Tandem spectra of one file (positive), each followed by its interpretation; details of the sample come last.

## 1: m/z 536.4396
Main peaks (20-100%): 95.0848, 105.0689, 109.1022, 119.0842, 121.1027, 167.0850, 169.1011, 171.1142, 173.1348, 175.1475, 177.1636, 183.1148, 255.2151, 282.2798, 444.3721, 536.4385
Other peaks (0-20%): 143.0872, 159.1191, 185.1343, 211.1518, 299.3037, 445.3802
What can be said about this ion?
Formula: undetermined. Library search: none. RT 506 s.

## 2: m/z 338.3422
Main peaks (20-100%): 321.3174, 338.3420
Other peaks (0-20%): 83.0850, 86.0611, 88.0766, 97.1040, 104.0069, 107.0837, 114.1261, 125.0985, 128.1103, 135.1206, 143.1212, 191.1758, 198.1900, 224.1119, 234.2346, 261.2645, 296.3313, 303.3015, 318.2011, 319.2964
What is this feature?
Ion C22H44NO+, likely [M+H]+ of C22H43NO; structure open. RT 511 s.

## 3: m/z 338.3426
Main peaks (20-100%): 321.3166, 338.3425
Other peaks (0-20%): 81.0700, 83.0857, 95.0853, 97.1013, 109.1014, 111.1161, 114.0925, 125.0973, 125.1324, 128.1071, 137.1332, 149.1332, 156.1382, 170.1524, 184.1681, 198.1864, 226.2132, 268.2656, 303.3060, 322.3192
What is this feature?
A weak lead: FA 22:1 amide, C22H43NO, [M+H]+. RT 473 s.
Annotated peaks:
  338.3425 C22H44NO+ (precursor)
  321.3166 C22H41O+ loss of NH3
  303.3060 C22H39+ loss of H2O + NH3
  184.1681 C11H22NO+ loss of C11H22
  156.1382 C9H18NO+ loss of C13H26
  149.1332 C11H17+ loss of C11H27NO
  137.1332 C10H17+
  128.1071 C7H14NO+
  125.1324 C9H17+
  111.1161 C8H15+
  109.1014 C8H13+
  97.1013 C7H13+
  95.0853 C7H11+
  83.0857 C6H11+
  81.0700 C6H9+

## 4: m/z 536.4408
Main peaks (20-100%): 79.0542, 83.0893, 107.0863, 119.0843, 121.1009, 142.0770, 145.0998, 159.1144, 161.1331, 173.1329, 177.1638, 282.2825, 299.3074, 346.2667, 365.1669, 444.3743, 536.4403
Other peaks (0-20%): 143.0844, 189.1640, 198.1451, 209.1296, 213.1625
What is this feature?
Formula: undetermined. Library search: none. RT 504 s.

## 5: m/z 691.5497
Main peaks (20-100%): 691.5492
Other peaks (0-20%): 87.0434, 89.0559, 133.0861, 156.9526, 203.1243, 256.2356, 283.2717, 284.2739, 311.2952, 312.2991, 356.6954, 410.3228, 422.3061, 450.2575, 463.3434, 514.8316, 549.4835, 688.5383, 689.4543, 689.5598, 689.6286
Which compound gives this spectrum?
Formula: undetermined. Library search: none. RT 522 s.

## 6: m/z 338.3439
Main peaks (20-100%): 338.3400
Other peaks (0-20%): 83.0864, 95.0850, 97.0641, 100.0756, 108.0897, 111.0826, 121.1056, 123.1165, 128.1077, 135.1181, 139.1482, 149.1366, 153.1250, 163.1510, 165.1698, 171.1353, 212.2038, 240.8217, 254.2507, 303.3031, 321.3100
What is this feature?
Best ion formula, uncertain: C22H44NO+. A better scan would help confirm this. RT 507 s.

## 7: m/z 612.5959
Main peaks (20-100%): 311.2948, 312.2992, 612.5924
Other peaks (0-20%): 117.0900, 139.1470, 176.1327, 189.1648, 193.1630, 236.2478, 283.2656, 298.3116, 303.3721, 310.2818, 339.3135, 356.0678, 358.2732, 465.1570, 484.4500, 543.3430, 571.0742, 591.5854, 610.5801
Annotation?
Tentative formulas, best first: C38H78NO4+ (44% of fragment height). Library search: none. RT 523 s.

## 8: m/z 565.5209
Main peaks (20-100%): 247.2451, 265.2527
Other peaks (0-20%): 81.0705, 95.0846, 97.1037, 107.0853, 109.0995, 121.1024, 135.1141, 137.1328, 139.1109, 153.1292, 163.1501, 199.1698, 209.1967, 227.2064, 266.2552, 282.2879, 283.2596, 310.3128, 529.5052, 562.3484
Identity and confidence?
Ion formula C36H69O4+; adduct and structure open. A better scan would help confirm this. RT 530 s.

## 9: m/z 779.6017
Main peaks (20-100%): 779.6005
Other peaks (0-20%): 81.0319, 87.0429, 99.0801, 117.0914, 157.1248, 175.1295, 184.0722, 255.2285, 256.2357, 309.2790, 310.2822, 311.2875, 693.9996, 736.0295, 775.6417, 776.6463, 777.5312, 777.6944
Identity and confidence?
Formula: undetermined. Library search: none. RT 479 s.

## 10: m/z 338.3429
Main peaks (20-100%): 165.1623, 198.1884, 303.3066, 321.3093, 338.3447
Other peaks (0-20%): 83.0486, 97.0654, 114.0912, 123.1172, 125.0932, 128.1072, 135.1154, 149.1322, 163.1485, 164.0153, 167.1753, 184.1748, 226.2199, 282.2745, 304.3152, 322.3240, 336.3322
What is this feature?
Neutral losses: H2O + NH3 to 303.3066. Formula: undetermined. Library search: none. RT 505 s.

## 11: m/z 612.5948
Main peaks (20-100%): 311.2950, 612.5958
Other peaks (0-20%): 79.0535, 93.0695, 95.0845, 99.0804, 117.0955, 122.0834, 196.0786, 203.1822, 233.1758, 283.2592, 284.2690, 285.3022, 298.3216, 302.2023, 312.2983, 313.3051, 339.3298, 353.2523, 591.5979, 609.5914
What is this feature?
Best ion formula, uncertain: C38H78NO4+. RT 529 s.
Annotated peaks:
  612.5958 C38H78NO4+ (precursor)
  311.2950 C20H39O2+
  233.1758 C12H25O4+
  95.0845 C7H11+
Ranked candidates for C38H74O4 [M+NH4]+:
  Glycol distearate, CCCCCCCCCCCCCCCCCC(=O)OCCOC(=O)CCCCCCCCCCCCCCCCC 0.30
  2-hexadecanoyloxybutyl octadecanoate, CCCCCCCCCCCCCCCCCC(=O)OCC(CC)OC(=O)CCCCCCCCCCCCCCC 0.07
  1-hexadecanoyloxybutan-2-yl octadecanoate, CCCCCCCCCCCCCCCCCC(=O)OC(CC)COC(=O)CCCCCCCCCCCCCCC 0.05
  ethyl 12-octadecanoyloxyoctadecanoate, CCCCCCCCCCCCCCCCCC(=O)OC(CCCCCC)CCCCCCCCCCC(=O)OCC 0.04
  something else 0.54

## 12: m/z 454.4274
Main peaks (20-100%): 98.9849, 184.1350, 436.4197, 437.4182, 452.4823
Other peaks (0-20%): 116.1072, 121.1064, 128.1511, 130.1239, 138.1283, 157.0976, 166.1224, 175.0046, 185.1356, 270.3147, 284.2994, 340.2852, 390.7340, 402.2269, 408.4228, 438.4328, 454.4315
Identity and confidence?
Ion formula C28H56NO3+; adduct and structure open. A better scan would help confirm this. RT 472 s.

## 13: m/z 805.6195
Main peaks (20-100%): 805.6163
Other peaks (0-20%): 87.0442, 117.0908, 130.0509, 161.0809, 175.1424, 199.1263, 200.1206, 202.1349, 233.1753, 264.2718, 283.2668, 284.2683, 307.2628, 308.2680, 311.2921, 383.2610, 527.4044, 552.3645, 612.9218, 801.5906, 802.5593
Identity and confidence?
Formula: undetermined. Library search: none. RT 503 s.

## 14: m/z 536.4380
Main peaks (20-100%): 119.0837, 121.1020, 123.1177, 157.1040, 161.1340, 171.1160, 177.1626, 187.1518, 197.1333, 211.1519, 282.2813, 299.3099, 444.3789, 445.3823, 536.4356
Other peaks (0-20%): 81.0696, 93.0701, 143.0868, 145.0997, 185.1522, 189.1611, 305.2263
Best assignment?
Formula: undetermined. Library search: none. RT 505 s.

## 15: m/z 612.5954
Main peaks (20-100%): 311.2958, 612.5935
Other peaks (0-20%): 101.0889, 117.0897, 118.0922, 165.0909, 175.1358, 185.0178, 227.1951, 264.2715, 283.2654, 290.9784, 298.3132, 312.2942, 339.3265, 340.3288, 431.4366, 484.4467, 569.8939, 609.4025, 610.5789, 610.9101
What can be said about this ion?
Tentative formulas, best first: C38H78NO4+ (40% of fragment height). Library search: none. RT 530 s.

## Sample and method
Source: Homo sapiens
Mass spectrometer: maXis
Study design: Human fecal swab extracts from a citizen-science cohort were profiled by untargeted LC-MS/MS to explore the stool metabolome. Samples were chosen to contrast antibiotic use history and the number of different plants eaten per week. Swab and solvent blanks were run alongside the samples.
Run details: extract: 90% ethanol; material: feces (swab extract)
Data set: AMG 500 09202016
Keywords: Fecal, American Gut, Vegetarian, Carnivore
